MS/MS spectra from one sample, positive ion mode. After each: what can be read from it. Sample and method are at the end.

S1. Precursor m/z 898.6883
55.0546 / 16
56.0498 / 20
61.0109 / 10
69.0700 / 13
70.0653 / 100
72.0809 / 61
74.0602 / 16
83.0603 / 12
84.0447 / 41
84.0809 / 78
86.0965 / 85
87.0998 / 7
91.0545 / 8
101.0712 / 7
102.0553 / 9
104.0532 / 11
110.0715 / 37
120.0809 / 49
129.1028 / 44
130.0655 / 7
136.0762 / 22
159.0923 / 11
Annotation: Fragments with one fitting formula: 159.0923 C10H11N2+, 136.0762 C8H10NO+, 130.0655 C9H8N+, 129.1028 C6H13N2O+, 120.0809 C8H10N+, 110.0715 C5H8N3+, 102.0553 C4H8NO2+, 101.0712 C4H9N2O+, 91.0545 C7H7+, 86.0965 C5H12N+, 84.0809 C5H10N+, 84.0447 C4H6NO+, 83.0603 C4H7N2+, 74.0602 C3H8NO+, 72.0809 C4H10N+, 70.0653 C4H8N+, 69.0700 C5H9+, 56.0498 C3H6N+, 55.0546 C4H7+. Possible markers: 136.0762 (tyrosine immonium), 120.0809 (phenylalanine immonium), 110.0715 (histidine immonium). Retention time: 5.1 min.

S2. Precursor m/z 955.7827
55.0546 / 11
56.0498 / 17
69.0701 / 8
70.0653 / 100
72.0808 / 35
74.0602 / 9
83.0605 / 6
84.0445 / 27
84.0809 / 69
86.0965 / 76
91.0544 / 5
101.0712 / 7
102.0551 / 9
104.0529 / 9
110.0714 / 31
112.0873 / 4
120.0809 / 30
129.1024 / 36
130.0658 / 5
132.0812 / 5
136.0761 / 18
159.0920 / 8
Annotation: Fragments with one fitting formula: 159.0920 C10H11N2+, 136.0761 C8H10NO+, 129.1024 C6H13N2O+, 120.0809 C8H10N+, 110.0714 C5H8N3+, 102.0551 C4H8NO2+, 101.0712 C4H9N2O+, 91.0544 C7H7+, 86.0965 C5H12N+, 84.0809 C5H10N+, 84.0445 C4H6NO+, 83.0605 C4H7N2+, 74.0602 C3H8NO+, 72.0808 C4H10N+, 70.0653 C4H8N+, 69.0701 C5H9+, 56.0498 C3H6N+, 55.0546 C4H7+. Possible markers: 136.0761 (tyrosine immonium), 120.0809 (phenylalanine immonium), 110.0714 (histidine immonium). Retention time: 5.2 min.

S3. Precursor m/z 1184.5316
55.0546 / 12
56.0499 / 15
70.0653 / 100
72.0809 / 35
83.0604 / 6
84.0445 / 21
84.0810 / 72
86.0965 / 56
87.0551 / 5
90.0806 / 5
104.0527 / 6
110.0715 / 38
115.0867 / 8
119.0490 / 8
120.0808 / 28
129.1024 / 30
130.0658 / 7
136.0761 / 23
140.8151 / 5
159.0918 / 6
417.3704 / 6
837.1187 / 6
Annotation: Fragments with one fitting formula: 159.0918 C10H11N2+, 136.0761 C8H10NO+, 130.0658 C9H8N+, 129.1024 C6H13N2O+, 120.0808 C8H10N+, 115.0867 C5H11N2O+, 110.0715 C5H8N3+, 86.0965 C5H12N+, 84.0810 C5H10N+, 84.0445 C4H6NO+, 83.0604 C4H7N2+, 72.0809 C4H10N+, 70.0653 C4H8N+, 56.0499 C3H6N+, 55.0546 C4H7+. Possible markers: 136.0761 (tyrosine immonium), 120.0808 (phenylalanine immonium), 110.0715 (histidine immonium). Retention time: 5.1 min.

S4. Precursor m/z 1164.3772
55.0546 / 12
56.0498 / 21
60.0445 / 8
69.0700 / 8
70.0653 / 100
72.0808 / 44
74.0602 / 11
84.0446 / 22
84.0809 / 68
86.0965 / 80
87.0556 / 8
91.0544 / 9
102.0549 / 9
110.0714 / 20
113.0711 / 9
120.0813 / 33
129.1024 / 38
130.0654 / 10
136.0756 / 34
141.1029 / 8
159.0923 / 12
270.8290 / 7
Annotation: Fragments with one fitting formula: 159.0923 C10H11N2+, 141.1029 C7H13N2O+, 130.0654 C9H8N+, 129.1024 C6H13N2O+, 120.0813 C8H10N+, 113.0711 C5H9N2O+, 110.0714 C5H8N3+, 102.0549 C4H8NO2+, 91.0544 C7H7+, 87.0556 C3H7N2O+, 86.0965 C5H12N+, 84.0809 C5H10N+, 84.0446 C4H6NO+, 74.0602 C3H8NO+, 72.0808 C4H10N+, 70.0653 C4H8N+, 69.0700 C5H9+, 60.0445 C2H6NO+, 56.0498 C3H6N+, 55.0546 C4H7+. Possible markers: 120.0813 (phenylalanine immonium), 110.0714 (histidine immonium), 86.0965 (leucine or isoleucine immonium). Retention time: 5.2 min.

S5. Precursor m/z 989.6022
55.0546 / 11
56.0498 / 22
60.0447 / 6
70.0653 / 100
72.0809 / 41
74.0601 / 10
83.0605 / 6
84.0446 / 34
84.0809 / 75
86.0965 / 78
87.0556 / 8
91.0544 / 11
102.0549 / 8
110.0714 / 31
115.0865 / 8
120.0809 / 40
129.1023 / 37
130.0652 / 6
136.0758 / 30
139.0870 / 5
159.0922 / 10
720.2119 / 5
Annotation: Fragments with one fitting formula: 159.0922 C10H11N2+, 136.0758 C8H10NO+, 130.0652 C9H8N+, 129.1023 C6H13N2O+, 120.0809 C8H10N+, 115.0865 C5H11N2O+, 110.0714 C5H8N3+, 102.0549 C4H8NO2+, 91.0544 C7H7+, 87.0556 C3H7N2O+, 86.0965 C5H12N+, 84.0809 C5H10N+, 84.0446 C4H6NO+, 83.0605 C4H7N2+, 74.0601 C3H8NO+, 72.0809 C4H10N+, 70.0653 C4H8N+, 60.0447 C2H6NO+, 56.0498 C3H6N+, 55.0546 C4H7+. Possible markers: 136.0758 (tyrosine immonium), 120.0809 (phenylalanine immonium), 110.0714 (histidine immonium). Retention time: 5.2 min.

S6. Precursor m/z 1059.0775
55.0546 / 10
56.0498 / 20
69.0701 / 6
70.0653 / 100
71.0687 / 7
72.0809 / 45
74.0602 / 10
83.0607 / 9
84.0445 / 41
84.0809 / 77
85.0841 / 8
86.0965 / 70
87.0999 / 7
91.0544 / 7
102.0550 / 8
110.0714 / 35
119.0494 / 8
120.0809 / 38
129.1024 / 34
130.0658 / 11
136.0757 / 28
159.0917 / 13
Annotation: Fragments with one fitting formula: 159.0917 C10H11N2+, 136.0757 C8H10NO+, 130.0658 C9H8N+, 129.1024 C6H13N2O+, 120.0809 C8H10N+, 110.0714 C5H8N3+, 102.0550 C4H8NO2+, 91.0544 C7H7+, 86.0965 C5H12N+, 84.0809 C5H10N+, 84.0445 C4H6NO+, 83.0607 C4H7N2+, 74.0602 C3H8NO+, 72.0809 C4H10N+, 70.0653 C4H8N+, 69.0701 C5H9+, 56.0498 C3H6N+, 55.0546 C4H7+. Possible markers: 136.0757 (tyrosine immonium), 120.0809 (phenylalanine immonium), 110.0714 (histidine immonium). Retention time: 5.2 min.

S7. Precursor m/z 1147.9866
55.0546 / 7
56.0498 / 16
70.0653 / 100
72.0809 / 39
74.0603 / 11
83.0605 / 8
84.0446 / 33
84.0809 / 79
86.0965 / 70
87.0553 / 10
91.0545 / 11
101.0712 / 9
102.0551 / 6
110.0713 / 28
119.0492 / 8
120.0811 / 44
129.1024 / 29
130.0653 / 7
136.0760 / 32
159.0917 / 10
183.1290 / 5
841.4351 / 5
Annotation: Fragments with one fitting formula: 159.0917 C10H11N2+, 136.0760 C8H10NO+, 130.0653 C9H8N+, 129.1024 C6H13N2O+, 120.0811 C8H10N+, 110.0713 C5H8N3+, 102.0551 C4H8NO2+, 101.0712 C4H9N2O+, 91.0545 C7H7+, 87.0553 C3H7N2O+, 86.0965 C5H12N+, 84.0809 C5H10N+, 84.0446 C4H6NO+, 83.0605 C4H7N2+, 74.0603 C3H8NO+, 72.0809 C4H10N+, 70.0653 C4H8N+, 56.0498 C3H6N+, 55.0546 C4H7+. Possible markers: 136.0760 (tyrosine immonium), 120.0811 (phenylalanine immonium), 110.0713 (histidine immonium). Retention time: 5.2 min.

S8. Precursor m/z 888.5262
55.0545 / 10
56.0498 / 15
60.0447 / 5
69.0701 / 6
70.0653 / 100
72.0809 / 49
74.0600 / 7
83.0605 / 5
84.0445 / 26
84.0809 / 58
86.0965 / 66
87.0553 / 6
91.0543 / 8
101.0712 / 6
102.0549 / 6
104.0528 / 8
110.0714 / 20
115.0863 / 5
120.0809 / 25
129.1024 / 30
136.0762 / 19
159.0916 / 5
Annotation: Fragments with one fitting formula: 159.0916 C10H11N2+, 136.0762 C8H10NO+, 129.1024 C6H13N2O+, 120.0809 C8H10N+, 115.0863 C5H11N2O+, 110.0714 C5H8N3+, 102.0549 C4H8NO2+, 101.0712 C4H9N2O+, 91.0543 C7H7+, 87.0553 C3H7N2O+, 86.0965 C5H12N+, 84.0809 C5H10N+, 84.0445 C4H6NO+, 74.0600 C3H8NO+, 72.0809 C4H10N+, 70.0653 C4H8N+, 69.0701 C5H9+, 56.0498 C3H6N+, 55.0545 C4H7+. Possible markers: 136.0762 (tyrosine immonium), 120.0809 (phenylalanine immonium), 110.0714 (histidine immonium). Retention time: 5.2 min.

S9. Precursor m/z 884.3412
55.0546 / 11 "C4H7+"
56.0498 / 22 "C3H6N+"
69.0701 / 7 "C5H9+"
70.0653 / 100 "C4H8N+"
72.0809 / 35 "C4H10N+"
74.0601 / 9 "C3H8NO+"
83.0605 / 7 "C4H7N2+"
84.0447 / 25 "C4H6NO+"
84.0809 / 64 "C5H10N+"
86.0965 / 75 "C5H12N+"
101.0710 / 10 "C4H9N2O+"
102.0548 / 7 "C4H8NO2+"
103.0544 / 6 "C8H7+"
110.0715 / 38 "C5H8N3+"
112.0871 / 8 "C5H10N3+"
120.0808 / 33 "C8H10N+"
129.1024 / 37 "C6H13N2O+"
132.0812 / 7 "C9H10N+"
136.0759 / 17 "C8H10NO+"
159.0918 / 7 "C10H11N2+"
478.5479 / 6
882.8284 / 7
Annotation: Best ion formula, uncertain: C48H51N3NaO12+. This ion alone may not settle the call. Retention time: 5.2 min.

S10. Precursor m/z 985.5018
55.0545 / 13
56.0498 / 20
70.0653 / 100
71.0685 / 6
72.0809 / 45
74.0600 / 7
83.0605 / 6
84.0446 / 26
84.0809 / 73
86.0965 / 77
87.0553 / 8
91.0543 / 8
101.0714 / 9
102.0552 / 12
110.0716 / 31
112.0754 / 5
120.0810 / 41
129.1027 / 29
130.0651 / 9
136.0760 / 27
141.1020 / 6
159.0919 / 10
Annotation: Fragments with one fitting formula: 159.0919 C10H11N2+, 136.0760 C8H10NO+, 130.0651 C9H8N+, 129.1027 C6H13N2O+, 120.0810 C8H10N+, 110.0716 C5H8N3+, 102.0552 C4H8NO2+, 101.0714 C4H9N2O+, 91.0543 C7H7+, 87.0553 C3H7N2O+, 86.0965 C5H12N+, 84.0809 C5H10N+, 84.0446 C4H6NO+, 83.0605 C4H7N2+, 74.0600 C3H8NO+, 72.0809 C4H10N+, 70.0653 C4H8N+, 56.0498 C3H6N+, 55.0545 C4H7+. Possible markers: 136.0760 (tyrosine immonium), 120.0810 (phenylalanine immonium), 110.0716 (histidine immonium). Retention time: 5.2 min.

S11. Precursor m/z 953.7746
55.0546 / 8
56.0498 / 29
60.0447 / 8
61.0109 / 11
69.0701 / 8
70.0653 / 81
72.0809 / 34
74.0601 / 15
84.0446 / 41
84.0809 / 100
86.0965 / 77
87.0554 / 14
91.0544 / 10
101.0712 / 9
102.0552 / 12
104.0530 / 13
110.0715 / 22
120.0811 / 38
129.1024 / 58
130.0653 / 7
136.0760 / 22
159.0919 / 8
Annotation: Fragments with one fitting formula: 159.0919 C10H11N2+, 136.0760 C8H10NO+, 130.0653 C9H8N+, 129.1024 C6H13N2O+, 120.0811 C8H10N+, 110.0715 C5H8N3+, 102.0552 C4H8NO2+, 101.0712 C4H9N2O+, 91.0544 C7H7+, 87.0554 C3H7N2O+, 86.0965 C5H12N+, 84.0809 C5H10N+, 84.0446 C4H6NO+, 74.0601 C3H8NO+, 72.0809 C4H10N+, 70.0653 C4H8N+, 69.0701 C5H9+, 60.0447 C2H6NO+, 56.0498 C3H6N+, 55.0546 C4H7+. Possible markers: 136.0760 (tyrosine immonium), 120.0811 (phenylalanine immonium), 110.0715 (histidine immonium). Retention time: 5.1 min.

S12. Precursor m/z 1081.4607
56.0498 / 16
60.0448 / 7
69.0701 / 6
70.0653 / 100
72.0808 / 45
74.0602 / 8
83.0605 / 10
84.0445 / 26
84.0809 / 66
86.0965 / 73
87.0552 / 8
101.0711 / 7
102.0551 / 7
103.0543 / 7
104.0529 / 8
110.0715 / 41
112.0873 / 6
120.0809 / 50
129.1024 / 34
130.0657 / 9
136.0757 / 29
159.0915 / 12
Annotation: Fragments with one fitting formula: 159.0915 C10H11N2+, 136.0757 C8H10NO+, 130.0657 C9H8N+, 129.1024 C6H13N2O+, 120.0809 C8H10N+, 110.0715 C5H8N3+, 103.0543 C8H7+, 102.0551 C4H8NO2+, 101.0711 C4H9N2O+, 87.0552 C3H7N2O+, 86.0965 C5H12N+, 84.0809 C5H10N+, 84.0445 C4H6NO+, 83.0605 C4H7N2+, 74.0602 C3H8NO+, 72.0808 C4H10N+, 70.0653 C4H8N+, 69.0701 C5H9+, 60.0448 C2H6NO+, 56.0498 C3H6N+. Possible markers: 136.0757 (tyrosine immonium), 120.0809 (phenylalanine immonium), 110.0715 (histidine immonium). Retention time: 5.2 min.

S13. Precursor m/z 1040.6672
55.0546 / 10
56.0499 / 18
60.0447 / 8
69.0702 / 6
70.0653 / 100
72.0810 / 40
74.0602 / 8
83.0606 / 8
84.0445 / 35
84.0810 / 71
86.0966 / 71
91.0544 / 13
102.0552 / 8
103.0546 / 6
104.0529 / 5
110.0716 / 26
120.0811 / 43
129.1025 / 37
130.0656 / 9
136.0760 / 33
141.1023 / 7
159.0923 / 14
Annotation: Fragments with one fitting formula: 159.0923 C10H11N2+, 141.1023 C7H13N2O+, 136.0760 C8H10NO+, 130.0656 C9H8N+, 129.1025 C6H13N2O+, 120.0811 C8H10N+, 110.0716 C5H8N3+, 103.0546 C8H7+, 102.0552 C4H8NO2+, 91.0544 C7H7+, 86.0966 C5H12N+, 84.0810 C5H10N+, 84.0445 C4H6NO+, 83.0606 C4H7N2+, 74.0602 C3H8NO+, 72.0810 C4H10N+, 70.0653 C4H8N+, 69.0702 C5H9+, 60.0447 C2H6NO+, 56.0499 C3H6N+, 55.0546 C4H7+. Possible markers: 136.0760 (tyrosine immonium), 120.0811 (phenylalanine immonium), 110.0716 (histidine immonium). Retention time: 5.1 min.

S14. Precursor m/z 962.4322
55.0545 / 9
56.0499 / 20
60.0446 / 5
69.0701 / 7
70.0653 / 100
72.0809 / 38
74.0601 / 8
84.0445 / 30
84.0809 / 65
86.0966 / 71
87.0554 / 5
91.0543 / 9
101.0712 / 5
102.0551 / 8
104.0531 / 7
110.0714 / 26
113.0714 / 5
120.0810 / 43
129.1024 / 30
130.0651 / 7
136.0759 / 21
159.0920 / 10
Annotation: Fragments with one fitting formula: 159.0920 C10H11N2+, 136.0759 C8H10NO+, 130.0651 C9H8N+, 129.1024 C6H13N2O+, 120.0810 C8H10N+, 113.0714 C5H9N2O+, 110.0714 C5H8N3+, 102.0551 C4H8NO2+, 101.0712 C4H9N2O+, 91.0543 C7H7+, 86.0966 C5H12N+, 84.0809 C5H10N+, 84.0445 C4H6NO+, 74.0601 C3H8NO+, 72.0809 C4H10N+, 70.0653 C4H8N+, 69.0701 C5H9+, 60.0446 C2H6NO+, 56.0499 C3H6N+, 55.0545 C4H7+. Possible markers: 136.0759 (tyrosine immonium), 120.0810 (phenylalanine immonium), 110.0714 (histidine immonium). Retention time: 5.2 min.

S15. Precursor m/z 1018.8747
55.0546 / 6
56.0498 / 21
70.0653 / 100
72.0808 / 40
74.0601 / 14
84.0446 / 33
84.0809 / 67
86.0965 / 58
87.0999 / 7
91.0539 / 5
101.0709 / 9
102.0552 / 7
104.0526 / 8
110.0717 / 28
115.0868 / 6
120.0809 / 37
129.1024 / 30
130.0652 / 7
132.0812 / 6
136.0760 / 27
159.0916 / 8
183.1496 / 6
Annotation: Fragments with one fitting formula: 159.0916 C10H11N2+, 136.0760 C8H10NO+, 132.0812 C9H10N+, 130.0652 C9H8N+, 129.1024 C6H13N2O+, 120.0809 C8H10N+, 115.0868 C5H11N2O+, 102.0552 C4H8NO2+, 101.0709 C4H9N2O+, 91.0539 C7H7+, 86.0965 C5H12N+, 84.0809 C5H10N+, 84.0446 C4H6NO+, 74.0601 C3H8NO+, 72.0808 C4H10N+, 70.0653 C4H8N+, 56.0498 C3H6N+, 55.0546 C4H7+. Possible markers: 136.0760 (tyrosine immonium), 120.0809 (phenylalanine immonium), 86.0965 (leucine or isoleucine immonium). Retention time: 5.2 min.

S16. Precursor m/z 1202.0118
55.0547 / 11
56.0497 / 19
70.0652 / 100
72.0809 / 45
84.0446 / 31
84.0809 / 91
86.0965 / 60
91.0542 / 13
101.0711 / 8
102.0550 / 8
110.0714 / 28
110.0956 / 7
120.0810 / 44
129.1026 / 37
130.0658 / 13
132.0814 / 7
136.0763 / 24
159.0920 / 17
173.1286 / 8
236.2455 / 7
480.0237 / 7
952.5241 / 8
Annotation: Fragments with one fitting formula: 173.1286 C8H17N2O2+, 159.0920 C10H11N2+, 136.0763 C8H10NO+, 132.0814 C9H10N+, 130.0658 C9H8N+, 129.1026 C6H13N2O+, 120.0810 C8H10N+, 110.0714 C5H8N3+, 102.0550 C4H8NO2+, 101.0711 C4H9N2O+, 91.0542 C7H7+, 86.0965 C5H12N+, 84.0809 C5H10N+, 84.0446 C4H6NO+, 72.0809 C4H10N+, 70.0652 C4H8N+, 56.0497 C3H6N+, 55.0547 C4H7+. Possible markers: 159.0920 (tryptophan immonium), 136.0763 (tyrosine immonium), 120.0810 (phenylalanine immonium). Retention time: 5.2 min.

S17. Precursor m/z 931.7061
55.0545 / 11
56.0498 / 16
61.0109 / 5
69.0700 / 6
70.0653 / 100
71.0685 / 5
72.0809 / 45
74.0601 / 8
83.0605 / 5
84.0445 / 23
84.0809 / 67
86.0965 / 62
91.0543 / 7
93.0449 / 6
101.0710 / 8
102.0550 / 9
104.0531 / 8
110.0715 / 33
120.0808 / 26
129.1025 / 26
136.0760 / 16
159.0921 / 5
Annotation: Fragments with one fitting formula: 159.0921 C10H11N2+, 136.0760 C8H10NO+, 129.1025 C6H13N2O+, 120.0808 C8H10N+, 110.0715 C5H8N3+, 102.0550 C4H8NO2+, 101.0710 C4H9N2O+, 93.0449 C5H5N2+, 91.0543 C7H7+, 86.0965 C5H12N+, 84.0809 C5H10N+, 84.0445 C4H6NO+, 83.0605 C4H7N2+, 74.0601 C3H8NO+, 72.0809 C4H10N+, 70.0653 C4H8N+, 69.0700 C5H9+, 56.0498 C3H6N+, 55.0545 C4H7+. Possible markers: 136.0760 (tyrosine immonium), 120.0808 (phenylalanine immonium), 110.0715 (histidine immonium). Retention time: 5.1 min.

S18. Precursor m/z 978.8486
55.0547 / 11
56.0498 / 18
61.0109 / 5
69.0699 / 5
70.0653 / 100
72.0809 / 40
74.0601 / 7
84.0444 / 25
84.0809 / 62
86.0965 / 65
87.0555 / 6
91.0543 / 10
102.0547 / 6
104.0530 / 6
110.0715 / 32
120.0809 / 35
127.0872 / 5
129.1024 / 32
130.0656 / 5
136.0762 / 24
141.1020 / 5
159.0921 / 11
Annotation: Fragments with one fitting formula: 159.0921 C10H11N2+, 136.0762 C8H10NO+, 130.0656 C9H8N+, 129.1024 C6H13N2O+, 120.0809 C8H10N+, 110.0715 C5H8N3+, 102.0547 C4H8NO2+, 91.0543 C7H7+, 87.0555 C3H7N2O+, 86.0965 C5H12N+, 84.0809 C5H10N+, 84.0444 C4H6NO+, 74.0601 C3H8NO+, 72.0809 C4H10N+, 70.0653 C4H8N+, 56.0498 C3H6N+, 55.0547 C4H7+. Possible markers: 136.0762 (tyrosine immonium), 120.0809 (phenylalanine immonium), 110.0715 (histidine immonium). Retention time: 5.2 min.

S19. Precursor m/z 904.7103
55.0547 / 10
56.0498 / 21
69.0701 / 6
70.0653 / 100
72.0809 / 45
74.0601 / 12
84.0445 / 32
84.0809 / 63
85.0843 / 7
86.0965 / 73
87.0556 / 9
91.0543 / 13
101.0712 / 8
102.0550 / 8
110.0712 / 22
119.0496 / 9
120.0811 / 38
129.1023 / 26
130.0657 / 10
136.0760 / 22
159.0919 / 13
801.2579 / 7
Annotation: Fragments with one fitting formula: 159.0919 C10H11N2+, 136.0760 C8H10NO+, 130.0657 C9H8N+, 129.1023 C6H13N2O+, 120.0811 C8H10N+, 110.0712 C5H8N3+, 102.0550 C4H8NO2+, 101.0712 C4H9N2O+, 91.0543 C7H7+, 87.0556 C3H7N2O+, 86.0965 C5H12N+, 84.0809 C5H10N+, 84.0445 C4H6NO+, 74.0601 C3H8NO+, 72.0809 C4H10N+, 70.0653 C4H8N+, 69.0701 C5H9+, 56.0498 C3H6N+, 55.0547 C4H7+. Possible markers: 136.0760 (tyrosine immonium), 120.0811 (phenylalanine immonium), 110.0712 (histidine immonium). Retention time: 5.1 min.

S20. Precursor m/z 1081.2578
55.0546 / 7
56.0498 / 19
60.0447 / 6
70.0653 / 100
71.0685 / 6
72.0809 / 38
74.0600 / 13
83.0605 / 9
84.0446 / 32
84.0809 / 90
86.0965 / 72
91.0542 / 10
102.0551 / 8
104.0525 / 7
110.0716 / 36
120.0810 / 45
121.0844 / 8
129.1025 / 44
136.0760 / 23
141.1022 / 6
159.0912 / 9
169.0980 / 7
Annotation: Fragments with one fitting formula: 159.0912 C10H11N2+, 141.1022 C7H13N2O+, 136.0760 C8H10NO+, 129.1025 C6H13N2O+, 120.0810 C8H10N+, 110.0716 C5H8N3+, 102.0551 C4H8NO2+, 91.0542 C7H7+, 86.0965 C5H12N+, 84.0809 C5H10N+, 84.0446 C4H6NO+, 83.0605 C4H7N2+, 74.0600 C3H8NO+, 72.0809 C4H10N+, 70.0653 C4H8N+, 60.0447 C2H6NO+, 56.0498 C3H6N+, 55.0546 C4H7+. Possible markers: 136.0760 (tyrosine immonium), 120.0810 (phenylalanine immonium), 110.0716 (histidine immonium). Retention time: 5.2 min.

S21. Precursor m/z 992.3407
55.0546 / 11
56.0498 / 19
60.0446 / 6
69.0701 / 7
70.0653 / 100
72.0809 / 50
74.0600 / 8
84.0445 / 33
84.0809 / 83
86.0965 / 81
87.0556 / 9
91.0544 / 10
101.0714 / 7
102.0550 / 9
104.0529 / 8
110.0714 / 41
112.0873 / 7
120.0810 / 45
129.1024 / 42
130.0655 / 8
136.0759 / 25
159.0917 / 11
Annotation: Fragments with one fitting formula: 159.0917 C10H11N2+, 136.0759 C8H10NO+, 130.0655 C9H8N+, 129.1024 C6H13N2O+, 120.0810 C8H10N+, 112.0873 C5H10N3+, 110.0714 C5H8N3+, 102.0550 C4H8NO2+, 101.0714 C4H9N2O+, 91.0544 C7H7+, 87.0556 C3H7N2O+, 86.0965 C5H12N+, 84.0809 C5H10N+, 84.0445 C4H6NO+, 74.0600 C3H8NO+, 72.0809 C4H10N+, 70.0653 C4H8N+, 69.0701 C5H9+, 60.0446 C2H6NO+, 56.0498 C3H6N+, 55.0546 C4H7+. Possible markers: 136.0759 (tyrosine immonium), 120.0810 (phenylalanine immonium), 110.0714 (histidine immonium). Retention time: 5.2 min.

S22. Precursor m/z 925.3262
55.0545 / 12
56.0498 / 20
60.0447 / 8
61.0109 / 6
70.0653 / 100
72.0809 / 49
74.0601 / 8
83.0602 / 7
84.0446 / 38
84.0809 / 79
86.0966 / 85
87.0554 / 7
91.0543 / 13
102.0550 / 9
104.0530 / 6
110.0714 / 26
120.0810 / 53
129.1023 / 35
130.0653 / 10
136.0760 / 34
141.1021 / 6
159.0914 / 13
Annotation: Fragments with one fitting formula: 159.0914 C10H11N2+, 136.0760 C8H10NO+, 130.0653 C9H8N+, 129.1023 C6H13N2O+, 120.0810 C8H10N+, 110.0714 C5H8N3+, 102.0550 C4H8NO2+, 91.0543 C7H7+, 87.0554 C3H7N2O+, 86.0966 C5H12N+, 84.0809 C5H10N+, 84.0446 C4H6NO+, 83.0602 C4H7N2+, 74.0601 C3H8NO+, 72.0809 C4H10N+, 70.0653 C4H8N+, 60.0447 C2H6NO+, 56.0498 C3H6N+, 55.0545 C4H7+. Possible markers: 136.0760 (tyrosine immonium), 120.0810 (phenylalanine immonium), 110.0714 (histidine immonium). Retention time: 5.2 min.

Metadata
Sample origin: Mus musculus
Acquired on: Q Exactive
This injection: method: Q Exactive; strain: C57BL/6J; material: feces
Data set: Hyperglycemic Gut Antibiotic Resilience
Repository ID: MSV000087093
